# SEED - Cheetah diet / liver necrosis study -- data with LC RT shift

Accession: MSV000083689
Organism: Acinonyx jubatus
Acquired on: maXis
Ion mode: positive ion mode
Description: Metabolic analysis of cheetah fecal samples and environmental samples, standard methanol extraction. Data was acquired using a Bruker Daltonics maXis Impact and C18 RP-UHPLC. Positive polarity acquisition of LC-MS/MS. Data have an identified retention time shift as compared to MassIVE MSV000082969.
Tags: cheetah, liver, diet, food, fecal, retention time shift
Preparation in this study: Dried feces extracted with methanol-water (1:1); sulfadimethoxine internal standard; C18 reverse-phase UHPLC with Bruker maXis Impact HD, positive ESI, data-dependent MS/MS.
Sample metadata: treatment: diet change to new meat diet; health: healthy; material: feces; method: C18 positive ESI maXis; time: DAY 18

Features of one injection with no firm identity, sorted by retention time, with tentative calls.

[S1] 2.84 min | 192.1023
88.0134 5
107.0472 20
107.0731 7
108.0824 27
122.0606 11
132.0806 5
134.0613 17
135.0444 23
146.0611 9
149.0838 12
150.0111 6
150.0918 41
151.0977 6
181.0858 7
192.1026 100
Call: Ion formula C11H14NO2+; adduct and structure open. This scan alone may not settle the call. (p = 0.96).
Fragment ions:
107.0731 C7H9N+•
122.0606 C7H8NO+
132.0806 C9H10N+
135.0444 C8H7O2+
146.0611 C9H8NO+
149.0838 C9H11NO+•
150.0918 C9H12NO+
192.1026 precursor

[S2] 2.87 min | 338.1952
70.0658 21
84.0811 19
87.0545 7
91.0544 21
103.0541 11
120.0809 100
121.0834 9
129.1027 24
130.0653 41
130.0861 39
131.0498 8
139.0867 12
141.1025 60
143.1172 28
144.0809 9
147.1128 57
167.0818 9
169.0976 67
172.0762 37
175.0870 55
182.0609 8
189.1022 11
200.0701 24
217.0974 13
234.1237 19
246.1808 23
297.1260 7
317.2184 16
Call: Fragments with one fitting formula: 147.1128 C6H15N2O2+, 144.0809 C10H10N+, 141.1025 C7H13N2O+, 139.0867 C7H11N2O+, 130.0861 C6H12NO2+, 130.0653 C9H8N+, 129.1027 C6H13N2O+, 120.0809 C8H10N+, 103.0541 C8H7+, 91.0544 C7H7+, 84.0811 C5H10N+, 70.0658 C4H8N+. Possible markers: 130.0653 (indole methylene), 120.0809 (phenylalanine immonium), 91.0544 (benzyl or tropylium).

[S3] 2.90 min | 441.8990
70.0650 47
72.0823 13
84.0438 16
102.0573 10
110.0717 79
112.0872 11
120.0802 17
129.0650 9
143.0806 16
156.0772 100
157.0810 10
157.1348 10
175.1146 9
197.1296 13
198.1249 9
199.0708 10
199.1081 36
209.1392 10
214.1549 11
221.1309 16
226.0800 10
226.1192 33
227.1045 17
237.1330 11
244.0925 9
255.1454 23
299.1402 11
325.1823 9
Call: Fragments with one fitting formula: 156.0772 C6H10N3O2+, 112.0872 C5H10N3+, 110.0717 C5H8N3+, 70.0650 C4H8N+. Possible markers: 110.0717 (histidine immonium), 70.0650 (proline immonium).

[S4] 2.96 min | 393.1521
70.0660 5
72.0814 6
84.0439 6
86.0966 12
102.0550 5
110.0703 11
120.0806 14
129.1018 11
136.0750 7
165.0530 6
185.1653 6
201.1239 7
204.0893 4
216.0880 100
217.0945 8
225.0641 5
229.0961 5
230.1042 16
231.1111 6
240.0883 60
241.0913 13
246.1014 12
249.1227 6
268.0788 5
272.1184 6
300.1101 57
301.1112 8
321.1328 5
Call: Tentatively COC(=O)NC(C(=O)OC)C(O)Cc1c(C)nc2n(C)c3nc[nH]c3c(=O)n12 (C16H20N6O6, [M+H]+). (p = 0.60).
Structure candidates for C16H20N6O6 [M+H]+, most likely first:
COC(=O)NC(C(=O)OC)C(O)Cc1c(C)nc2n(C)c3nc[nH]c3c(=O)n12: 0.60
COC(=O)NC(CC(O)c1c(C)nc2n(C)c3nc[nH]c3c(=O)n12)C(=O)OC (in silico): 0.03
none of these: 0.37
Fragment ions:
70.0660 C4H8N+
72.0814 C4H10N+
84.0439 C4H6NO+
86.0966 C5H12N+
102.0550 C4H8NO2+
120.0806 C8H10N+
129.1018 C6H13N2O+
136.0750 C8H10NO+
201.1239 C9H17N2O3+
216.0880 C10H10N5O+
230.1042 C11H12N5O+
240.0883 C12H10N5O+
249.1227 C13H17N2O3+
300.1101 C14H14N5O3+

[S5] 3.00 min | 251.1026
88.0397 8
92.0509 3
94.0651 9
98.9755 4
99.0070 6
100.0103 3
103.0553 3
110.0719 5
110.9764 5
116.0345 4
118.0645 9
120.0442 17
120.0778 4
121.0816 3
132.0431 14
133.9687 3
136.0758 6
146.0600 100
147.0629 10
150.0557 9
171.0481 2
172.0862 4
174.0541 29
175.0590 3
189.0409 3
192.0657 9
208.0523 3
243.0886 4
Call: Likely 2-acetamido-4-(2-aminophenyl)-4-oxobutanoic acid, CC(=O)NC(CC(=O)c1ccccc1N)C(=O)O (C12H14N2O4, [M+H]+). (p = 0.83).
Structure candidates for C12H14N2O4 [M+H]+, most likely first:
2-acetamido-4-(2-aminophenyl)-4-oxobutanoic acid, CC(=O)NC(CC(=O)c1ccccc1N)C(=O)O: 0.83
none of these: 0.17
Fragment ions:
88.0397 C3H6NO2+
94.0651 C6H8N+ (piece *c1ccccc1N)
99.0070 C4H3O3+
118.0645 C8H8N+
120.0442 C7H6NO+ (piece *C(=O)c1ccccc1N)
136.0758 C8H10NO+ (piece *CC(=O)c1ccccc1N)
146.0600 C9H8NO+
150.0557 C8H8NO2+
174.0541 C10H8NO2+
192.0657 C10H10NO3+ (piece *C(CC(=O)c1ccccc1N)C(=O)O)

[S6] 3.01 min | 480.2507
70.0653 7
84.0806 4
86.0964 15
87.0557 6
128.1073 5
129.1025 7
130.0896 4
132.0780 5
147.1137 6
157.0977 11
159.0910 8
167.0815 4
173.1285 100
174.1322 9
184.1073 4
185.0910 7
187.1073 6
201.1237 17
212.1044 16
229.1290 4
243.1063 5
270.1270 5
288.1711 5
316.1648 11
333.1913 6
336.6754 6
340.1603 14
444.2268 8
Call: Fragments with one fitting formula: 173.1285 C8H17N2O2+, 157.0977 C7H13N2O2+, 129.1025 C6H13N2O+, 128.1073 C7H14NO+, 87.0557 C3H7N2O+, 86.0964 C5H12N+, 70.0653 C4H8N+.

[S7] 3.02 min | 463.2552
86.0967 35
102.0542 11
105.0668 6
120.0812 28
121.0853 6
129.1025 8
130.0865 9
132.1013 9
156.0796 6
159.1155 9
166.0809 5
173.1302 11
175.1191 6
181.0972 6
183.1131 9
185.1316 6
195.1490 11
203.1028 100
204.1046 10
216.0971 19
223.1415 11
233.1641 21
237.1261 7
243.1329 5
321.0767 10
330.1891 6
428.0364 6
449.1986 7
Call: Best ion formula, uncertain: C23H35N4O6+. (p = 0.73).
Structure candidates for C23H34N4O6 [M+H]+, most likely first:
CCC(C)C(NC(=O)C(N)Cc1ccccc1)C(=O)N1CC(O)CC1C(=O)NC(C)C(=O)O (in silico): 0.05
CCC(C)C(N)C(=O)NC(Cc1ccccc1)C(=O)N1CC(O)CC1C(=O)NC(C)C(=O)O (in silico): 0.05
none of these: 0.90
Fragment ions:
86.0967 C5H12N+
102.0542 C4H8NO2+
105.0668 C3H9N2O2+
120.0812 C8H10N+
129.1025 C6H13N2O+
130.0865 C6H12NO2+
132.1013 C6H14NO2+
175.1191 C6H15N4O2+
181.0972 C9H13N2O2+
183.1131 C9H15N2O2+
195.1490 C11H19N2O+
203.1028 C8H15N2O4+
216.0971 C8H14N3O4+
233.1641 C14H21N2O+

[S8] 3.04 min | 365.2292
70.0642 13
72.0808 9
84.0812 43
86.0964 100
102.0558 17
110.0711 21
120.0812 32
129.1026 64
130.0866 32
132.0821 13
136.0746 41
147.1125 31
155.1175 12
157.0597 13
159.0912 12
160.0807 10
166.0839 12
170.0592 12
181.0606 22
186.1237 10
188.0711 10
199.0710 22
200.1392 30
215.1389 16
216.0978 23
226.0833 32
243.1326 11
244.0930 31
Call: Fragments with one fitting formula: 159.0912 C10H11N2+, 147.1125 C6H15N2O2+, 130.0866 C6H12NO2+, 129.1026 C6H13N2O+, 120.0812 C8H10N+, 110.0711 C5H8N3+, 86.0964 C5H12N+, 84.0812 C5H10N+, 72.0808 C4H10N+. Possible markers: 120.0812 (phenylalanine immonium), 110.0711 (histidine immonium), 86.0964 (leucine or isoleucine immonium).

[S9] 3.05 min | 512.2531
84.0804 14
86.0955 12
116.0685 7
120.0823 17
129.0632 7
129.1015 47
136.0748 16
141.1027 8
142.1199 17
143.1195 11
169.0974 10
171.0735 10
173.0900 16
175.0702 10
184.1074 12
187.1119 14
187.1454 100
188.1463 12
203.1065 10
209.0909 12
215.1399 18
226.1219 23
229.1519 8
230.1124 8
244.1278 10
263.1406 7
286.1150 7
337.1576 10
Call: Fragments with one fitting formula: 169.0974 C8H13N2O2+, 141.1027 C7H13N2O+, 84.0804 C5H10N+.

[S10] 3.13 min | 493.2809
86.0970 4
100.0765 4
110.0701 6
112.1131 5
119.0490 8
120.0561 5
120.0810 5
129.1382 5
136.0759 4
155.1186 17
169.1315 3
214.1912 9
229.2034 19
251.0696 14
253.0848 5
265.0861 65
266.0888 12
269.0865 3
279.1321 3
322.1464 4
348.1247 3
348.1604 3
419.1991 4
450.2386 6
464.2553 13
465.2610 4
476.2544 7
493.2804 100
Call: [M+H]+ of C28H36N4O4; a weak lead is O=C1CC2NCCCNCCCCN(CCCN1)C(=O)C1c3c(cccc32)OC1c1ccc(O)cc1 or something close to it. (p = 0.51).
Structure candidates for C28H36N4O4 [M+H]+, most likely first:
O=C1C2c3cc(ccc3OC2c2ccc(O)cc2)C2CC(O)=NCCCN1CCCCNCCCN2: 0.27
O=C1CC2NCCCNCCCCN(CCCN1)C(=O)C=Cc1ccc(O)c(c1)Oc1ccc2cc1: 0.15
O=C1CC2NCCCNCCCCN(CCCN1)C(=O)C1c3c(cccc32)OC1c1ccc(O)cc1: 0.14
none of these: 0.44
Fragment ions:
86.0970 C5H12N+
100.0765 C5H10NO+
112.1131 C7H14N+
119.0490 C8H7O+
120.0561 C6H6N3+
120.0810 C8H10N+
129.1382 C7H17N2+
136.0759 C8H10NO+
155.1186 C8H15N2O+
214.1912 C11H24N3O+
229.2034 C11H25N4O+
251.0696 C16H11O3+
265.0861 C17H13O3+
348.1247 C21H18NO4+
348.1604 C22H22NO3+
450.2386 C26H32N3O4+
464.2553 C27H34N3O4+
476.2544 C28H34N3O4+
493.2804 precursor

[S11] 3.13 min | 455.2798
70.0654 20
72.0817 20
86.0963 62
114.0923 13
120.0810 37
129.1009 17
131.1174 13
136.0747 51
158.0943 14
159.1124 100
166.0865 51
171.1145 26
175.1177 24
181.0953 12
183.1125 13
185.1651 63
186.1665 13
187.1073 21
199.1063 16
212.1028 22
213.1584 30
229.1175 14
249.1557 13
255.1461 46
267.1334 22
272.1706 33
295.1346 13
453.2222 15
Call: Fragments with one fitting formula: 166.0865 C9H12NO2+, 120.0810 C8H10N+, 86.0963 C5H12N+, 70.0654 C4H8N+. Possible markers: 120.0810 (phenylalanine immonium), 86.0963 (leucine or isoleucine immonium), 70.0654 (proline immonium).

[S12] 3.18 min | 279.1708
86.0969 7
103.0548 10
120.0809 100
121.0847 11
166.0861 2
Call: [M+H]+ of C15H22N2O3; a weak lead is 2-[[(2S)-2-amino-3-phenylpropanoyl]amino]hexanoic acid, CCCCC(NC(=O)C(N)Cc1ccccc1)C(=O)O or something close to it. (p = 0.52).
Fragment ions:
86.0969 C5H12N+
103.0548 C8H7+
120.0809 C8H10N+

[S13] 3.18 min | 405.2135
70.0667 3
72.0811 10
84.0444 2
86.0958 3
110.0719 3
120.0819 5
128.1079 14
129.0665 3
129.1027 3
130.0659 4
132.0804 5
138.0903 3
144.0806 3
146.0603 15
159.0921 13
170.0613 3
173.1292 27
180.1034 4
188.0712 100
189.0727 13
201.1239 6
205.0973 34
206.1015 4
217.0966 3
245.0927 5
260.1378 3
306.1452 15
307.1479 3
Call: [M+H]+ of C20H28N4O5; probably CC(C)C(N)C(=O)NC(C(=O)NC(Cc1c[nH]c2ccccc12)C(=O)O)C(C)O or a near isomer. (p = 0.73).
Structure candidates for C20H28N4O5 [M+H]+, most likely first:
CC(C)C(N)C(=O)NC(C(=O)NC(Cc1c[nH]c2ccccc12)C(=O)O)C(C)O: 0.73
none of these: 0.27
Fragment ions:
72.0811 C4H10N+
128.1079 C7H14NO+
132.0804 C9H10N+
146.0603 C9H8NO+
159.0921 C10H11N2+
173.1292 C8H17N2O2+
188.0712 C11H10NO2+
201.1239 C9H17N2O3+
205.0973 C11H13N2O2+
245.0927 C13H13N2O3+
306.1452 C15H20N3O4+

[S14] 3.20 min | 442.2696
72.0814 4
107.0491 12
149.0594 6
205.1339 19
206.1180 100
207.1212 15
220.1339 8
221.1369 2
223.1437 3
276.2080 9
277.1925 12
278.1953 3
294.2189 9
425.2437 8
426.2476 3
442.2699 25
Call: Ion C25H36N3O4+, likely [M+H]+ of C25H35N3O4; structure open. (p = 0.87).
Structure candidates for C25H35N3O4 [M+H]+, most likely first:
NCCCCN(CCCNC(=O)CCc1ccc(O)cc1)C(=O)CCc1ccc(O)cc1 (in silico): 0.11
O=C(CCc1ccc(O)cc1)NCCCCNCCCNC(=O)CCc1ccc(O)cc1 (in silico): 0.05
none of these: 0.84
Fragment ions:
72.0814 C4H10N+
107.0491 C7H7O+
149.0594 C9H9O2+
205.1339 C12H17N2O+
206.1180 C12H16NO2+
220.1339 C13H18NO2+
276.2080 C16H26N3O+
425.2437 C25H33N2O4+
442.2699 precursor

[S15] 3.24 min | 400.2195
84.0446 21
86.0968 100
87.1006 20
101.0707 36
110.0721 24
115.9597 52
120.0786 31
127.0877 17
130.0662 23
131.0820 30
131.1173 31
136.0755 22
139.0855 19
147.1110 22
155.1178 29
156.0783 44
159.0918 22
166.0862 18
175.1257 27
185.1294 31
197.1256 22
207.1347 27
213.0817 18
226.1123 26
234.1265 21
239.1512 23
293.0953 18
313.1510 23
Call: Fragments with one fitting formula: 159.0918 C10H11N2+, 155.1178 C8H15N2O+, 136.0755 C8H10NO+, 131.0820 C5H11N2O2+, 101.0707 C4H9N2O+, 86.0968 C5H12N+, 84.0446 C4H6NO+. Possible markers: 159.0918 (tryptophan immonium), 136.0755 (tyrosine immonium), 86.0968 (leucine or isoleucine immonium).

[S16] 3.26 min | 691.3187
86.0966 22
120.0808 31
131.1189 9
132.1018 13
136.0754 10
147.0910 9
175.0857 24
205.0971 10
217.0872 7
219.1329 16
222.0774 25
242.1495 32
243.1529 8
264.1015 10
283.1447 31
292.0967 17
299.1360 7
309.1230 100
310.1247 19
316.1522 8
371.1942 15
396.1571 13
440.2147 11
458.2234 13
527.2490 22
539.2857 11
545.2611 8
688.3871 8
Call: Best ion formula, uncertain: C33H47N4O12+. This scan alone may not settle the call. (p = 0.69).
Fragment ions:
86.0966 C5H12N+
120.0808 C8H10N+
131.1189 C6H15N2O+
132.1018 C6H14NO2+
136.0754 C8H10NO+
147.0910 C9H11N2+
205.0971 C11H13N2O2+
242.1495 C11H20N3O3+
264.1015 C17H14NO2+
283.1447 C17H19N2O2+
292.0967 C18H14NO3+
299.1360 C12H19N4O5+
309.1230 C18H17N2O3+
440.2147 C18H34NO11+
458.2234 C18H36NO12+
545.2611 C27H37N4O8+

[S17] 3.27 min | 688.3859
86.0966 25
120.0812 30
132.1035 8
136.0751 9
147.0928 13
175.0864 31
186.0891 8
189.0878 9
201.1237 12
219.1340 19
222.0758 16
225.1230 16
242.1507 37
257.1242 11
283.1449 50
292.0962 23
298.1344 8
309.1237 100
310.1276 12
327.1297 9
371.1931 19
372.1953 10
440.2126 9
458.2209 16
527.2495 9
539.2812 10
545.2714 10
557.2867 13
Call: Best ion formula, uncertain: C30H54N7O11+. (p = 0.53).
Fragment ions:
86.0966 C5H12N+
120.0812 C8H10N+
136.0751 C8H10NO+
175.0864 C10H11N2O+
201.1237 C9H17N2O3+
219.1340 C9H19N2O4+
222.0758 C11H12NO4+
225.1230 C11H17N2O3+
242.1507 C11H20N3O3+
283.1449 C17H19N2O2+
292.0962 C18H14NO3+
298.1344 C20H16N3+
309.1237 C18H17N2O3+
371.1931 C16H27N4O6+
372.1953 C25H26NO2+
458.2209 C14H32N7O10+
539.2812 C24H39N6O8+
545.2714 C25H41N2O11+
557.2867 C28H39N5O7+•

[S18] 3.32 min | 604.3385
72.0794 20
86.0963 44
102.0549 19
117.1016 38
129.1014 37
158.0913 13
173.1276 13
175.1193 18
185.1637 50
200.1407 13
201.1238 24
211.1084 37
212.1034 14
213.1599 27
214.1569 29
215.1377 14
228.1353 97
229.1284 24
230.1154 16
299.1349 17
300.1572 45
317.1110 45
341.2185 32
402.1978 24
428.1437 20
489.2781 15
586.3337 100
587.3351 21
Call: Fragments with one fitting formula: 102.0549 C4H8NO2+, 86.0963 C5H12N+. Possible markers: 86.0963 (leucine or isoleucine immonium).

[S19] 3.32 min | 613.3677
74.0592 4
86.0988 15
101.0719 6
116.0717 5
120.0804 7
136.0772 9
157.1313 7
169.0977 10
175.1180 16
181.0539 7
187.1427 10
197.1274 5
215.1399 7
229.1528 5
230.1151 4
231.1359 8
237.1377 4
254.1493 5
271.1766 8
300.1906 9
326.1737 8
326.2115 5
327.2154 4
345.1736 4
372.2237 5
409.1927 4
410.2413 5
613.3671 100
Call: Ion C27H49N8O8+, likely [M+H]+ of C27H48N8O8; structure open. This scan alone may not settle the call. (p = 0.85).
Fragment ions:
74.0592 C3H8NO+
101.0719 C4H9N2O+
116.0717 C5H10NO2+
120.0804 C8H10N+
169.0977 C8H13N2O2+
197.1274 C8H15N5O+•
215.1399 C10H19N2O3+
230.1151 C10H12N7+
231.1359 C11H15N6+
254.1493 C12H20N3O3+
271.1766 C12H23N4O3+
300.1906 C12H24N6O3+•
326.2115 C21H28NO2+
345.1736 C9H25N6O8+
372.2237 C16H30N5O5+
409.1927 C13H27N7O8+•
613.3671 precursor
